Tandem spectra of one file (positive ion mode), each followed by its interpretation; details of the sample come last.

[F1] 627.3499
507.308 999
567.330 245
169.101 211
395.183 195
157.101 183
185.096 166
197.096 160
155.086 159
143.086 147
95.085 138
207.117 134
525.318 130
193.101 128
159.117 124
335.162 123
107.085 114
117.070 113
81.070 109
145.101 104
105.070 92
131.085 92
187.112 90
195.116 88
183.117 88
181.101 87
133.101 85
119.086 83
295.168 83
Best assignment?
Tentative composition C34H52NaO9+. Elutes at 7.2 min.
Assigned peaks: 567.330 = C32H48NaO7+ (C2H4O2 lost) | 525.318 = C30H46NaO6+ (C4H6O3 lost) | 507.308 = C30H44NaO5+ (C4H8O4 lost) | 395.183 = C22H28NaO5+ | 335.162 = C20H24NaO3+ | 207.117 = C16H15+ | 197.096 = C14H13O+ | 195.116 = C15H15+ | 193.101 = C15H13+ | 187.112 = C13H15O+ | 185.096 = C13H13O+ | 183.117 = C14H15+ | 181.101 = C14H13+ | 169.101 = C13H13+ | 157.101 = C12H13+ | 155.086 = C12H11+ | 143.086 = C11H11+ | 131.085 = C10H11+ | 119.086 = C9H11+ | 117.070 = C9H9+ | 107.085 = C8H11+ | 105.070 = C8H9+ | 95.085 = C7H11+ | 81.070 = C6H9+

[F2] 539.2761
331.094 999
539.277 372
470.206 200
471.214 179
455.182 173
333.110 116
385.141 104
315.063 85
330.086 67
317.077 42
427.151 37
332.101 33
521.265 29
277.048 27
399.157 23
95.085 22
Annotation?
Tentative composition C33H40NaO5+. Another ion of the same compound would help confirm this. Elutes at 7.2 min.
Assigned peaks: 539.277 = C33H40NaO5+ precursor | 471.214 = C28H32NaO5+ (C5H8 lost) | 470.206 = C28H31NaO5+• | 455.182 = C27H28NaO5+ (C6H12 lost) | 385.141 = C23H22NaO4+ (C10H18O lost) | 333.110 = C19H18NaO4+ | 331.094 = C19H16NaO4+ | 315.063 = C18H12NaO4+

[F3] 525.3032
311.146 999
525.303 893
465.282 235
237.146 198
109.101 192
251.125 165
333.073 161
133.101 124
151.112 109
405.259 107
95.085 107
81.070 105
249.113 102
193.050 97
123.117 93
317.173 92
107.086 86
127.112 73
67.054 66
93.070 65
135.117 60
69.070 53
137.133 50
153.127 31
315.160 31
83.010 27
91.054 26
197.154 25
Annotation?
Ranked ion formulas (unconfirmed): C26H46NaO9+ 0.18. Mass differences fit C2H4O2 to 465.282. Small ions: 151.112 C10H15O+, 137.133 C10H17+, 127.112 C8H15O+, 123.117 C9H15+, 109.101 C8H13+, 107.086 C8H11+, 95.085 C7H11+, 93.070 C7H9+, 81.070 C6H9+, 69.070 C5H9+, 67.054 C5H7+. Elutes at 7.3 min.

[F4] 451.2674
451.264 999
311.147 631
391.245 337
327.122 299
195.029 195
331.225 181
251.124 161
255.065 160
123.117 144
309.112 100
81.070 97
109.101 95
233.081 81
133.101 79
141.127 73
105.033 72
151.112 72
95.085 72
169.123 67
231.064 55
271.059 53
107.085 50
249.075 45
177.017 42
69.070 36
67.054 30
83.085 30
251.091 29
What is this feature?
Tentative composition C23H40NaO7+. Another ion of the same compound would help confirm this. Elutes at 7.3 min.
Assigned peaks: 451.264 = C23H40NaO7+ precursor | 391.245 = C21H36NaO5+ (C2H4O2 lost) | 331.225 = C19H32NaO3+ (C4H8O4 lost) | 311.147 = C14H24NaO6+ (C9H16O lost) | 233.081 = C13H13O4+ | 195.029 = C9H7O5+ | 177.017 = C9H5O4+ | 169.123 = C10H17O2+ | 151.112 = C10H15O+ | 141.127 = C9H17O+ | 123.117 = C9H15+ | 109.101 = C8H13+ | 107.085 = C8H11+ | 105.033 = C7H5O+ | 95.085 = C7H11+ | 83.085 = C6H11+ | 81.070 = C6H9+ | 69.070 = C5H9+ | 67.054 = C5H7+

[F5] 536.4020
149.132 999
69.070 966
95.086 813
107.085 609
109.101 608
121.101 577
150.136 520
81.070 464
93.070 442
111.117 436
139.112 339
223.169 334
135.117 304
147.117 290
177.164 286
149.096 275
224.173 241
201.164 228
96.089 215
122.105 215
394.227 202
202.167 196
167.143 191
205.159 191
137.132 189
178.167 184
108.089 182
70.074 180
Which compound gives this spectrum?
Likely formula C32H54O6 ([M+H]+, ion C32H55O6+). The selected precursor is its M+1 isotope peak. Elutes at 7.3 min.

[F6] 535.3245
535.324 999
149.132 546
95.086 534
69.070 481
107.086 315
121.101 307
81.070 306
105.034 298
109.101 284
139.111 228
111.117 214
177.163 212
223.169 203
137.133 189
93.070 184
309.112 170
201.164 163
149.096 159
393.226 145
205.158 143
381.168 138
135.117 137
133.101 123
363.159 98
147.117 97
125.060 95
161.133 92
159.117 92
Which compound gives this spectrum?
Ranked ion formulas (unconfirmed): C28H48NaO8+ 0.13. Small ions: 161.133 C12H17+, 149.132 C11H17+, 149.096 C10H13O+, 147.117 C11H15+, 139.111 C9H15O+, 137.133 C10H17+, 125.060 C7H9O2+, 111.117 C8H15+, 109.101 C8H13+, 107.086 C8H11+, 95.086 C7H11+, 93.070 C7H9+, 81.070 C6H9+, 69.070 C5H9+. Elutes at 7.3 min.

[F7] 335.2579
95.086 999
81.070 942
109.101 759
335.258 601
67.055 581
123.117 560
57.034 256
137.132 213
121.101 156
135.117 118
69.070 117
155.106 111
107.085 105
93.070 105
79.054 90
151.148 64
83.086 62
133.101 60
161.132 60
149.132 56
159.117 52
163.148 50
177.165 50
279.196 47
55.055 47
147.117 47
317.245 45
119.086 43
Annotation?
A weak lead: MG 18:3, C21H36O4, [M+H-H2O]+. Elutes at 7.3 min.
Assigned peaks: 335.258 = C21H35O3+ precursor | 279.196 = C17H27O3+ (C4H8 lost) | 177.165 = C13H21+ (C8H14O3 lost) | 163.148 = C12H19+ (C9H16O3 lost) | 161.132 = C12H17+ (C9H18O3 lost) | 155.106 = C9H15O2+ (C12H20O lost) | 151.148 = C11H19+ (C10H16O3 lost) | 149.132 = C11H17+ (C10H18O3 lost) | 147.117 = C11H15+ (C10H20O3 lost) | 137.132 = C10H17+ (C11H18O3 lost) | 123.117 = C9H15+ | 119.086 = C9H11+ | 109.101 = C8H13+ | 107.085 = C8H11+ | 95.086 = C7H11+ | 93.070 = C7H9+ | 83.086 = C6H11+ | 81.070 = C6H9+ | 79.054 = C6H7+ | 69.070 = C5H9+ | 67.055 = C5H7+ | 57.034 = C3H5O+ | 55.055 = C4H7+

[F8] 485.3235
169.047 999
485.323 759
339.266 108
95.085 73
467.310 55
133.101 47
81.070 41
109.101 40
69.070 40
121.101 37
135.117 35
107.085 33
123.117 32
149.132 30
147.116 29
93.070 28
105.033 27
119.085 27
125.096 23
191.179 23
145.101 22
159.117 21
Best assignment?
Ranked ion formulas (unconfirmed): C28H46NaO5+ 0.38. Mass differences fit C6H10O4 to 339.266. Small ions: 95.085 C7H11+. Elutes at 7.4 min.

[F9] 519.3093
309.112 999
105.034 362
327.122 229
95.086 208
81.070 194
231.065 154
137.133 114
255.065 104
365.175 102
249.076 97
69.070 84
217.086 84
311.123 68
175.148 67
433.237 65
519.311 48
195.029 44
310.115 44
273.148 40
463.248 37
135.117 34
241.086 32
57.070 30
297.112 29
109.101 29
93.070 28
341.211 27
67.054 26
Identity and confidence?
Ranked ion formulas (unconfirmed): C33H43O5+ 0.64; C25H47N2O7S+ 0.29. If C33H43O5+: fragments: 433.237 C28H33O4+, 365.175 C23H25O4+, 327.122 C19H19O5+, 309.112 C19H17O4+, 273.148 C17H21O3+, 255.065 C15H11O4+, 249.076 C13H13O5+, 231.065 C13H11O4+, 217.086 C13H13O3+, 195.029 C9H7O5+, 175.148 C13H19+, 137.133 C10H17+, 105.034 C7H5O+, 95.086 C7H11+, 81.070 C6H9+, 69.070 C5H9+. Elutes at 7.4 min.

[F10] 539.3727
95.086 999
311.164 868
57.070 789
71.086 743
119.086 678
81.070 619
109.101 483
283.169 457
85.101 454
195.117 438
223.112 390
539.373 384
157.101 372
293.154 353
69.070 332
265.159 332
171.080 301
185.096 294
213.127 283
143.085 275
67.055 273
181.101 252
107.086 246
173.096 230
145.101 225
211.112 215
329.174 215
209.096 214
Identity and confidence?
Tentative composition C34H51O5+. Elutes at 7.4 min.
Structure candidates, most likely first: CCCCCCCCCCCCCC(=O)OC12CC(C)C34OC35C=C(C)C(=O)C5(O)CC(CO)=CC4C1C2(C)C as [M+H-H2O]+ (0.05) | CCCCCCCCCCCCCC(=O)OC12CC(C)C3(O)C(C=C(CO)CC4(O)C(=O)C(C)=CC43O)C1C2(C)C as [M+H-2H2O]+ (0.04) | C=C(C)C12CC(C)C34OC(CCCCCCCCCCCCC)(OC1C3C=C(CO)CC1(O)C(=O)C(C)=CC14)O2 as [M+H-H2O]+ (0.03) | other (0.88)
Assigned peaks: 539.373 = C34H51O5+ precursor | 329.174 = C20H25O4+ | 311.164 = C20H23O3+ | 293.154 = C20H21O2+ | 283.169 = C19H23O2+ | 265.159 = C19H21O+ | 223.112 = C16H15O+ | 213.127 = C15H17O+ | 211.112 = C15H15O+ | 209.096 = C15H13O+ | 195.117 = C15H15+ | 185.096 = C13H13O+ | 181.101 = C14H13+ | 173.096 = C12H13O+ | 171.080 = C12H11O+ | 157.101 = C12H13+ | 143.085 = C11H11+ | 119.086 = C9H11+ | 109.101 = C8H13+ | 107.086 = C8H11+ | 95.086 = C7H11+ | 85.101 = C6H13+ | 81.070 = C6H9+ | 71.086 = C5H11+ | 69.070 = C5H9+ | 67.055 = C5H7+ | 57.070 = C4H9+

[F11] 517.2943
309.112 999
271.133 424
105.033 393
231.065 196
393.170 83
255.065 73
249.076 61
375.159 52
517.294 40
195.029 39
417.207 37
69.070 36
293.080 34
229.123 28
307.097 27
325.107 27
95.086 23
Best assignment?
Likely formula C33H40O5 ([M+H]+, ion C33H41O5+). Elutes at 7.4 min.
Assigned peaks: 517.294 = C33H41O5+ precursor | 393.170 = C24H25O5+ (C9H16 lost) | 375.159 = C24H23O4+ (C9H18O lost) | 309.112 = C19H17O4+ | 271.133 = C17H19O3+ | 255.065 = C15H11O4+ | 249.076 = C13H13O5+ | 231.065 = C13H11O4+ | 105.033 = C7H5O+

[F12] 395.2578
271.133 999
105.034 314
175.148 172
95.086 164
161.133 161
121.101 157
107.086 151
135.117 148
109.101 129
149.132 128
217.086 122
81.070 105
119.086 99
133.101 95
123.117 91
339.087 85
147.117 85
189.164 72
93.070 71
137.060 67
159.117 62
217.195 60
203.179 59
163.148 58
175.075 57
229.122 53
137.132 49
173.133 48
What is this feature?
Tentative composition C26H35O3+. This scan alone may not settle the call. Elutes at 7.4 min.
Structure candidates, most likely first: Pyrenulic acid G, C=C1C(C(C)CC)OC(C=CC=CC(=O)O)C(O)C2C1C(C)=CC1CC(C)=CCC12 as [M+H-H2O]+ (0.05) | CCCCC1C=Cc2c(C)c(C(=O)C(C)CC)c3oc(=O)cc(CCC)c3c2C1 as [M+H]+ (0.05) | CC1(C)C(=O)C=CC2(CO)C3CCC4(C)C(C5COC(=O)C5)CCC4(C)C3=CCC12 as [M+H-H2O]+ (in silico) (0.03) | other (0.87)
Assigned peaks: 271.133 = C17H19O3+ (C9H16 lost) | 229.122 = C15H17O2+ (C11H18O lost) | 217.195 = C16H25+ (C10H10O3 lost) | 217.086 = C13H13O3+ (C13H22 lost) | 203.179 = C15H23+ (C11H12O3 lost) | 189.164 = C14H21+ | 175.148 = C13H19+ | 175.075 = C11H11O2+ | 173.133 = C13H17+ | 163.148 = C12H19+ | 161.133 = C12H17+ | 149.132 = C11H17+ | 147.117 = C11H15+ | 137.132 = C10H17+ | 137.060 = C8H9O2+ | 123.117 = C9H15+ | 119.086 = C9H11+ | 109.101 = C8H13+ | 107.086 = C8H11+ | 105.034 = C7H5O+ | 95.086 = C7H11+ | 93.070 = C7H9+ | 81.070 = C6H9+

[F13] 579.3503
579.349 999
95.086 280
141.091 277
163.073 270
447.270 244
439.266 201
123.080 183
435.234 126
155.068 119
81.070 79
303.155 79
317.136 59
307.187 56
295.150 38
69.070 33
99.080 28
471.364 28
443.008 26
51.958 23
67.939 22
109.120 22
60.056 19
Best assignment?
Small ions: 141.091 C8H13O2+, 123.080 C8H11O+, 99.080 C6H11O+, 95.086 C7H11+, 81.070 C6H9+, 69.070 C5H9+. Elutes at 7.5 min.

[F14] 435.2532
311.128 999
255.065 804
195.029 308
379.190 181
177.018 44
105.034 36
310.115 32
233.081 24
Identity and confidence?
Likely formula C28H34O4 ([M+H]+, ion C28H35O4+). Class: Benzene and substituted derivatives. Elutes at 7.5 min.
Assigned peaks: 379.190 = C24H27O4+ (C4H8 lost) | 311.128 = C19H19O4+ (C9H16 lost) | 255.065 = C15H11O4+ (C13H24 lost) | 177.018 = C9H5O4+

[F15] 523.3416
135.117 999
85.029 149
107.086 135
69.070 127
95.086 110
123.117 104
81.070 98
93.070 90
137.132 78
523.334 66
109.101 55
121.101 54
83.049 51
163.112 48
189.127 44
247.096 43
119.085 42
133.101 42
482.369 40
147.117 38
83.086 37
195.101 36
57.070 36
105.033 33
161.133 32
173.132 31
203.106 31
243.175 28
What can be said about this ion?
Tentative composition C33H47O5+. Elutes at 7.5 min.
Assigned peaks: 247.096 = C14H15O4+ | 189.127 = C13H17O+ | 163.112 = C11H15O+ | 137.132 = C10H17+ | 123.117 = C9H15+ | 119.085 = C9H11+ | 109.101 = C8H13+ | 107.086 = C8H11+ | 95.086 = C7H11+ | 93.070 = C7H9+ | 85.029 = C4H5O2+ | 83.049 = C5H7O+ | 81.070 = C6H9+ | 69.070 = C5H9+

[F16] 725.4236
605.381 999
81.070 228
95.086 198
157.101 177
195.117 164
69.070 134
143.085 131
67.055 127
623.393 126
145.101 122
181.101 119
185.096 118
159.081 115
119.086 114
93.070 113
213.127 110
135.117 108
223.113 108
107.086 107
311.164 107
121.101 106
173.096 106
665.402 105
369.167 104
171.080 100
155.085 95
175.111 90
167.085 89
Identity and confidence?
Ranked ion formulas (unconfirmed): C40H62NaO10+ 0.19. Mass differences fit C2H4O2 to 665.402. Small ions: 157.101 C12H13+, 155.085 C12H11+, 143.085 C11H11+, 119.086 C9H11+, 107.086 C8H11+, 95.086 C7H11+, 93.070 C7H9+, 81.070 C6H9+, 69.070 C5H9+, 67.055 C5H7+. Elutes at 7.6 min.

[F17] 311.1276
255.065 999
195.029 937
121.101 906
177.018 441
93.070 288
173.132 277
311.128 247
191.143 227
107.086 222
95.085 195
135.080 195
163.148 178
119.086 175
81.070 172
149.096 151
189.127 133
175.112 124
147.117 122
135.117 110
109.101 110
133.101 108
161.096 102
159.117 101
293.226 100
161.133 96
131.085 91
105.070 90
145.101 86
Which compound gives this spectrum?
Tentative composition C19H19O4+. Elutes at 7.6 min.
Assigned peaks: 311.128 = C19H19O4+ precursor | 255.065 = C15H11O4+ (C4H8 lost) | 177.018 = C9H5O4+ (C10H14 lost) | 175.112 = C12H15O+ (C7H4O3 lost) | 161.096 = C11H13O+ (C8H6O3 lost) | 149.096 = C10H13O+ (C9H6O3 lost) | 147.117 = C11H15+ (C8H4O4 lost) | 135.080 = C9H11O+ (C10H8O3 lost) | 131.085 = C10H11+ (C9H8O4 lost) | 119.086 = C9H11+ (C10H8O4 lost) | 109.101 = C8H13+ | 107.086 = C8H11+ | 105.070 = C8H9+ | 95.085 = C7H11+ | 93.070 = C7H9+ | 81.070 = C6H9+

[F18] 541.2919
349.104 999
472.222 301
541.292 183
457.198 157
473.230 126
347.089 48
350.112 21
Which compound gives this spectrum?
Ranked ion formulas (unconfirmed): C28H46O8P+ 0.26. Mass differences fit C5H8 to 473.230. Elutes at 7.6 min.

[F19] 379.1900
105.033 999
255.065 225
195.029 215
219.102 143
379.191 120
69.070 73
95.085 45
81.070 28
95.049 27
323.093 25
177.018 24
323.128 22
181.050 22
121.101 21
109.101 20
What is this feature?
Likely formula C24H26O4 ([M+H]+, ion C24H27O4+). Elutes at 7.6 min.
Assigned peaks: 379.191 = C24H27O4+ precursor | 255.065 = C15H11O4+ (C9H16 lost) | 219.102 = C13H15O3+ (C11H12O lost) | 105.033 = C7H5O+ | 95.085 = C7H11+ | 69.070 = C5H9+

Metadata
Source given for the study: environmental samples
Acquired on: Q Exactive
Study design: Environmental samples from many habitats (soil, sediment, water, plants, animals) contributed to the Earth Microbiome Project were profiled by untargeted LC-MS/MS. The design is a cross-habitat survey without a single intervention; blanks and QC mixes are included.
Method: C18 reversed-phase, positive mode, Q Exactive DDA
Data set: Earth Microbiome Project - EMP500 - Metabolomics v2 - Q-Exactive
